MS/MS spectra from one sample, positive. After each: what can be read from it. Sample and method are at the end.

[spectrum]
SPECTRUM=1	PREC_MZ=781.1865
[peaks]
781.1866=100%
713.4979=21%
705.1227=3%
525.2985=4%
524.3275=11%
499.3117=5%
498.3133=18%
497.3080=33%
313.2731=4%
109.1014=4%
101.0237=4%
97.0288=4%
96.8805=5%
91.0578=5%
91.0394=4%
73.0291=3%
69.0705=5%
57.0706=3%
Low-mass fragments fit 109.1014 C8H13+, 101.0237 C4H5O3+, 97.0288 C5H5O2+, 91.0394 C3H7O3+. Formula: undetermined. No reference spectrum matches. RT 12.6 min.

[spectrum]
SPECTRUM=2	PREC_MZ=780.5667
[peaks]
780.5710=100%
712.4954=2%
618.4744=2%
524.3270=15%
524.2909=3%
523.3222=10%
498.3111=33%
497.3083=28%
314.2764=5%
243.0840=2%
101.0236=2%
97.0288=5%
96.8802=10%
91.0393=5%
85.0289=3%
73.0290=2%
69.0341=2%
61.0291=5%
Low-mass fragments fit 101.0236 C4H5O3+, 97.0288 C5H5O2+, 91.0393 C3H7O3+, 85.0289 C4H5O2+. Formula: undetermined. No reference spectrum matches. RT 12.7 min.

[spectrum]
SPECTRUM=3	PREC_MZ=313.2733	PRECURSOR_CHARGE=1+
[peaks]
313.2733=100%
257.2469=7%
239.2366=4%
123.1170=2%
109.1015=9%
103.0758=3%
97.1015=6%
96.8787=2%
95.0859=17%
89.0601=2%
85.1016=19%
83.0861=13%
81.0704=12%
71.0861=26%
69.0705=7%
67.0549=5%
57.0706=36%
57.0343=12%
Likely the lipid MG 16:0 (C19H38O4, [M+H-H2O]+). RT 12.8 min.
Peaks: m/z 57.0343 C3H5O+ | m/z 57.0706 C4H9+ | m/z 67.0549 C5H7+ | m/z 69.0705 C5H9+ | m/z 71.0861 C5H11+ | m/z 81.0704 C6H9+ | m/z 83.0861 C6H11+ | m/z 85.1016 C6H13+ | m/z 95.0859 C7H11+ | m/z 97.1015 C7H13+ | m/z 103.0758 C5H11O2+ | m/z 109.1015 C8H13+ | m/z 123.1170 C9H15+ | m/z 239.2366 C16H31O+ (loss of C3H6O2) | m/z 313.2733 precursor

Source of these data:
Source given for the study: environmental samples
Mass spectrometer: QExactive+
Study design: Interlaboratory ring trial of non-targeted LC-MS/MS of dissolved organic matter (DOM). Seawater DOM extract was mixed with different amounts of Synechococcus algal extract and spiked with standards, and this data set comes from one laboratory. The design supports comparing sample types with differing algal extract proportions.
Sample metadata: material: seawater DOM extract (SPE PPL) mixed with algal extract; treatment: algal extract only
Project: DOM LCMS Interlab Ring Trial - Lab 9
MassIVE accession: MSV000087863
